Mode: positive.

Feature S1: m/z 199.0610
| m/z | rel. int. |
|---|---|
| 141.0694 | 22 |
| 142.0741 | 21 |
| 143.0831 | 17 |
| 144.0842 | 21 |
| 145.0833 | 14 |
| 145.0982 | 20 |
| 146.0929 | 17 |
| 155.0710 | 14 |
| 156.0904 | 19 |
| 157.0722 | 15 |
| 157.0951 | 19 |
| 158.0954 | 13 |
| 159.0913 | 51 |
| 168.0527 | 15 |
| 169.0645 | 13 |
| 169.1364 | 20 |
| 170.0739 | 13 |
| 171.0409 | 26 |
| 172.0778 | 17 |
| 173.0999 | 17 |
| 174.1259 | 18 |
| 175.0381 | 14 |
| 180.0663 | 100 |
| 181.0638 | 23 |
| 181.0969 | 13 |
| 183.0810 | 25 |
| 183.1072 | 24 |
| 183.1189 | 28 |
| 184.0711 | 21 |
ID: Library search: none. No formula scored well. Mass differences fit CO2 to 155.0710. Fragments with one fitting formula: 155.0710 C8H11O3+. RT = 5.1 min

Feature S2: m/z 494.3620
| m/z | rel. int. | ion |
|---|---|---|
| 168.0571 | 1 |  |
| 221.1315 | 1 |  |
| 236.1501 | 1 |  |
| 279.1409 | 1 |  |
| 310.1621 | 1 |  |
| 318.1401 | 1 |  |
| 327.1137 | 1 |  |
| 337.0294 | 1 |  |
| 381.0946 | 1 |  |
| 390.2521 | 1 |  |
| 434.2939 | 1 |  |
| 436.0794 | 1 |  |
| 443.2719 | 1 |  |
| 448.2191 | 1 |  |
| 450.2676 | 1 |  |
| 466.1223 | 1 |  |
| 476.2524 | 1 |  |
| 476.3514 | 22 | C25H51NO5P+ loss of H2O |
| 477.2531 | 1 |  |
| 477.3528 | 7 |  |
| 478.3563 | 2 |  |
| 480.3532 | 1 |  |
| 494.3624 | 100 | C25H53NO6P+ (precursor) |
ID: Best ion formula, uncertain: C25H53NO6P+. Estimated probability 0.55. RT = 5.1 min

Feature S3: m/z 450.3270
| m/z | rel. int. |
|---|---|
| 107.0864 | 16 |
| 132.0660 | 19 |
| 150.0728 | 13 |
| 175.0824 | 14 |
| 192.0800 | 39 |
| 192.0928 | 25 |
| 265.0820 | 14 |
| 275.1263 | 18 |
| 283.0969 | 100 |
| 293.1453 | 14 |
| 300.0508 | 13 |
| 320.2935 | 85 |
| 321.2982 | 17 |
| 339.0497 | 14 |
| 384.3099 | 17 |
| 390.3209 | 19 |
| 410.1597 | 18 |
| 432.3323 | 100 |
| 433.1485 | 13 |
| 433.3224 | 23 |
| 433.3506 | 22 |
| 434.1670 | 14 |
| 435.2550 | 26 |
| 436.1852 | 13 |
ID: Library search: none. No formula scored well. Fragments with one fitting formula: 132.0660 C5H10NO3+, 107.0864 C8H11+. RT = 5.1 min

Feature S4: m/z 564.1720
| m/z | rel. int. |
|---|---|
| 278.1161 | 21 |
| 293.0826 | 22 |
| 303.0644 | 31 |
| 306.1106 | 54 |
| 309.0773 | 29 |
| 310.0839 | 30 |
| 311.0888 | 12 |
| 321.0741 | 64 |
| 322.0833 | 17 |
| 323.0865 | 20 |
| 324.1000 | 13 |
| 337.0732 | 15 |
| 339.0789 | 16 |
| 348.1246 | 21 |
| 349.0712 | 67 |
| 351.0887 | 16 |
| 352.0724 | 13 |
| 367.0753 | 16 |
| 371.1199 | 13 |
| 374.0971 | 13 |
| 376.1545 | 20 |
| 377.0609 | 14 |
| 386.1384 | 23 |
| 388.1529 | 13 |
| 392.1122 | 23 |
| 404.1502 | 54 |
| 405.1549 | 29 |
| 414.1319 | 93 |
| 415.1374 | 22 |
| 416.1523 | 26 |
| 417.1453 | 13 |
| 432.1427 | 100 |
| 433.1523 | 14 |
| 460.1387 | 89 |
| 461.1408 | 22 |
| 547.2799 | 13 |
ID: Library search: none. No formula scored well. RT = 5.2 min

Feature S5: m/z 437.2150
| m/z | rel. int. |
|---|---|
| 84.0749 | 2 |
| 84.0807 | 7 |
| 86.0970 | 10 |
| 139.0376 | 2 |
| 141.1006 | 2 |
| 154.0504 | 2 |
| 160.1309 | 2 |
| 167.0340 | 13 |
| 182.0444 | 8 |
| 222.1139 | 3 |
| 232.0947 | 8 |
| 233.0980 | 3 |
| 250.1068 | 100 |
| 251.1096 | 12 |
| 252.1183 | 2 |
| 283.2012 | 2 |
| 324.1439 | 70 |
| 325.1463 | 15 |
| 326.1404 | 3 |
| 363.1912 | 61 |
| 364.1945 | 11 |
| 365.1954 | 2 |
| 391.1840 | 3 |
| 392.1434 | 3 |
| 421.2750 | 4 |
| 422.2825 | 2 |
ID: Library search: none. No formula scored well. Fragments with one fitting formula: 86.0970 C5H12N+, 84.0807 C5H10N+. RT = 5.3 min

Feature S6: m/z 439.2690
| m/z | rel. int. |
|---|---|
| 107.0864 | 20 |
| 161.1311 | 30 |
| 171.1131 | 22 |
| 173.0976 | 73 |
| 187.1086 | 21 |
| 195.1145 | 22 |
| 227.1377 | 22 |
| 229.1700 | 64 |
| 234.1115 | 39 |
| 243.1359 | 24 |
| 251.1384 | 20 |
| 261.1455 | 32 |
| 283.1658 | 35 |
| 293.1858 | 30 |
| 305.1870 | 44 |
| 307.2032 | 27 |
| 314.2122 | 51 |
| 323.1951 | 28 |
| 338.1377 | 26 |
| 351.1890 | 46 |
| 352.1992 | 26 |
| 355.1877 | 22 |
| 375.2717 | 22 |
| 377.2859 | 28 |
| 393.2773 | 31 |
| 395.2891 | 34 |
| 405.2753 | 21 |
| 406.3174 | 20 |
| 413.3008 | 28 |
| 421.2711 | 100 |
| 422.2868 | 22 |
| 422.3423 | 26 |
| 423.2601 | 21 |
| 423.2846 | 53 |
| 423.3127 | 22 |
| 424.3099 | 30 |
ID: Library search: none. No formula scored well. Fragments with one fitting formula: 171.1131 C8H15N2O2+, 107.0864 C8H11+. RT = 5.3 min

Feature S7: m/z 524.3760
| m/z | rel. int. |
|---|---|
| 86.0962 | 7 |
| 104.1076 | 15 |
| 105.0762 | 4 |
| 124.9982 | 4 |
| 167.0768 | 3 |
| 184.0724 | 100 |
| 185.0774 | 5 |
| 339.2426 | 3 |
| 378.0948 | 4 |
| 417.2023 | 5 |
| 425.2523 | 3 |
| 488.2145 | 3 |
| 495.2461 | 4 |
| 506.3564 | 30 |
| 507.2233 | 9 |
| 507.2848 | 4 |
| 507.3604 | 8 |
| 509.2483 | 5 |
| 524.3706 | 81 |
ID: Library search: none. No formula scored well. Fragments with one fitting formula: 104.1076 C5H14NO+, 86.0962 C5H12N+. Commonly read as 104.1076 (choline), though other structures fit. RT = 5.3 min

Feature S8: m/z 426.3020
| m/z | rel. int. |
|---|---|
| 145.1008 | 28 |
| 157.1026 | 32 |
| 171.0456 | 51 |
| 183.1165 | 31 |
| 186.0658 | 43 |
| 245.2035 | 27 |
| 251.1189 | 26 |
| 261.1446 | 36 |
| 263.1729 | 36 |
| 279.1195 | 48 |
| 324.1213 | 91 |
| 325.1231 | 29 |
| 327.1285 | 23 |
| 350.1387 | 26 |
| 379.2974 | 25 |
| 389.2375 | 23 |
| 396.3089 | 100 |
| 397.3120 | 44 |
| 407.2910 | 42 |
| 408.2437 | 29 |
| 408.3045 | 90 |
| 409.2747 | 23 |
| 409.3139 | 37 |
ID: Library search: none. No formula scored well. Mass differences fit NH3 to 409.2747. Fragments with one fitting formula: 145.1008 C11H13+. RT = 5.3 min

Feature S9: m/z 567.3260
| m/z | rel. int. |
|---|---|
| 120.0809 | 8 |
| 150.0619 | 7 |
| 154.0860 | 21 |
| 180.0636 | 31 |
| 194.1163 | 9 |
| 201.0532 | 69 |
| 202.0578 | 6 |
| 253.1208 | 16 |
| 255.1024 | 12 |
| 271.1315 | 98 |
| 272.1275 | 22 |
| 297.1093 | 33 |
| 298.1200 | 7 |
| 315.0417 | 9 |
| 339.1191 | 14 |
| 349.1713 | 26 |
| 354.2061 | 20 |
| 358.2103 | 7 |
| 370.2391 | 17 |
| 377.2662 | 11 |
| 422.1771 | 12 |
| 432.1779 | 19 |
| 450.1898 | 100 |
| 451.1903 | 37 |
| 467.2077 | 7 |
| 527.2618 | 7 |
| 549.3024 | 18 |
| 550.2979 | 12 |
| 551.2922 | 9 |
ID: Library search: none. No formula scored well. Mass differences fit NH3 to 550.2979. Fragments with one fitting formula: 120.0809 C8H10N+. RT = 5.4 min

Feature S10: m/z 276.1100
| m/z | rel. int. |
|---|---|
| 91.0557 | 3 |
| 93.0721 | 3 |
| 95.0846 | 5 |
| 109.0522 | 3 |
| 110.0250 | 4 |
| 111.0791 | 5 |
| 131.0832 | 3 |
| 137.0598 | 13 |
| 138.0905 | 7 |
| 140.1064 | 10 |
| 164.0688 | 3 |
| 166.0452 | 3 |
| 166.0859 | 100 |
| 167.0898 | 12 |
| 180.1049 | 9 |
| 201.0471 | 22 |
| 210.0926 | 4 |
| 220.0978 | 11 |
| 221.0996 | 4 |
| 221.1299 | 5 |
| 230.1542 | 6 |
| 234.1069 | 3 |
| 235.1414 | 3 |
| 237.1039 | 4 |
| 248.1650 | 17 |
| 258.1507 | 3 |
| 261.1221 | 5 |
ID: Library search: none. No formula scored well. RT = 5.4 min

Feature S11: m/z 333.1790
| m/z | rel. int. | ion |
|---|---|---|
| 189.1002 | 23 | C9H14N2NaO+ |
| 190.0934 | 8 |  |
| 203.1150 | 15 | C10H16N2NaO+ |
| 204.1322 | 14 |  |
| 218.1185 | 8 | C13H16NO2+ |
| 231.1102 | 14 | C11H16N2NaO2+ |
| 232.1179 | 9 |  |
| 235.1362 | 9 |  |
| 251.1169 | 8 |  |
| 263.1378 | 100 | C12H20N2NaO3+ loss of C4H6O |
| 264.1379 | 11 |  |
| 273.1958 | 23 |  |
| 275.2161 | 8 |  |
| 278.1171 | 8 |  |
| 288.1653 | 8 |  |
| 289.1569 | 16 |  |
| 292.0984 | 13 |  |
| 292.1149 | 9 |  |
| 296.0712 | 9 |  |
| 301.1806 | 17 |  |
| 301.1942 | 46 |  |
| 302.1904 | 8 |  |
| 305.1845 | 9 | C15H26N2NaO3+ loss of CO |
| 306.1562 | 11 | C14H23N2NaO4+• |
| 307.1678 | 8 |  |
| 333.1783 | 20 | C16H26N2NaO4+ (precursor) |
ID: Best ion formula, uncertain: C16H26N2NaO4+. Estimated probability 0.81. RT = 5.4 min

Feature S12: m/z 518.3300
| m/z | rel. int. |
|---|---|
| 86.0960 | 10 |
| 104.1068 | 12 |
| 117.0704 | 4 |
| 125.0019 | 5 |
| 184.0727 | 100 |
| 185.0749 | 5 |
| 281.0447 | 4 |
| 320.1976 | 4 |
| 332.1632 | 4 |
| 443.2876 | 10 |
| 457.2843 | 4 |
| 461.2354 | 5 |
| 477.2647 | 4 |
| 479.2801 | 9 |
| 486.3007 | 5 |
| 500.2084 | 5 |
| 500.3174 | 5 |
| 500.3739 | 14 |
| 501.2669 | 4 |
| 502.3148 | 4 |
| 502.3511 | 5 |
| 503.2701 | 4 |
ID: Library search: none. No formula scored well. Fragments with one fitting formula: 104.1068 C5H14NO+, 86.0960 C5H12N+. RT = 5.4 min

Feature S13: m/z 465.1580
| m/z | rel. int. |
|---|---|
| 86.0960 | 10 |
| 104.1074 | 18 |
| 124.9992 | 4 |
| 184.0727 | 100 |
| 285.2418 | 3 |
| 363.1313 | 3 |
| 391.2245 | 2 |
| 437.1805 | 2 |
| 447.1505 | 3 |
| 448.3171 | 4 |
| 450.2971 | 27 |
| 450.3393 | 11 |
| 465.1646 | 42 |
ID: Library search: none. No formula scored well. Fragments with one fitting formula: 104.1074 C5H14NO+, 86.0960 C5H12N+. Commonly read as 104.1074 (choline), though other structures fit. RT = 5.4 min

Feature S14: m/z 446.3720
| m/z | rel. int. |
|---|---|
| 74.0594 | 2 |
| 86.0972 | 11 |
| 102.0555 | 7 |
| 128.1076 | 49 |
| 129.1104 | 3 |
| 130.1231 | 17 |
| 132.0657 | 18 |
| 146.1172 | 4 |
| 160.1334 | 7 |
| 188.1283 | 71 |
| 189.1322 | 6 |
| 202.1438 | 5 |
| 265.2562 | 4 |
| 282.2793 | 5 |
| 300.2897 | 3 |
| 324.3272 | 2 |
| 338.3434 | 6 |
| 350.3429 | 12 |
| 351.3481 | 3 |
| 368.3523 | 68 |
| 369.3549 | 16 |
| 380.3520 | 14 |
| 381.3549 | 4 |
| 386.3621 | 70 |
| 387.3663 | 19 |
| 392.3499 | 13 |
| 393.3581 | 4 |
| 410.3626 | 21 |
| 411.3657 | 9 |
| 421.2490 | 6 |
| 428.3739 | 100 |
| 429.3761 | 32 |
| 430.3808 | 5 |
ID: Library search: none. No formula scored well. Fragments with one fitting formula: 160.1334 C8H18NO2+, 132.0657 C5H10NO3+, 130.1231 C7H16NO+, 128.1076 C7H14NO+, 102.0555 C4H8NO2+, 86.0972 C5H12N+. RT = 5.5 min

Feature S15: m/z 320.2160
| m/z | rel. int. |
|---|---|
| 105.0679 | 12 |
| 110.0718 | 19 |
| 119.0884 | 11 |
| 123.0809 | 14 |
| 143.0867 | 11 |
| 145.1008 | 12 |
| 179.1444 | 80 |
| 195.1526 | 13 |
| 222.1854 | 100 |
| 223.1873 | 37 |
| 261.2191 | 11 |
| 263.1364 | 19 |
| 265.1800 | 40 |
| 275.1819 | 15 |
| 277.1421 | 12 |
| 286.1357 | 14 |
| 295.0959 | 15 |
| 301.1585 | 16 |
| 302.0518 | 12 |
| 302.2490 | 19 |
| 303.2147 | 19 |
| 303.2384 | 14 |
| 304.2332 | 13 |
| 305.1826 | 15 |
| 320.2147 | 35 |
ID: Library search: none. No formula scored well. Fragments with one fitting formula: 145.1008 C11H13+. RT = 5.5 min

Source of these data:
Sample origin: Lecanicillium psalliotae
Instrument: Xevo TQ MS
Medium: brown rice
Strain: H35
Dataset: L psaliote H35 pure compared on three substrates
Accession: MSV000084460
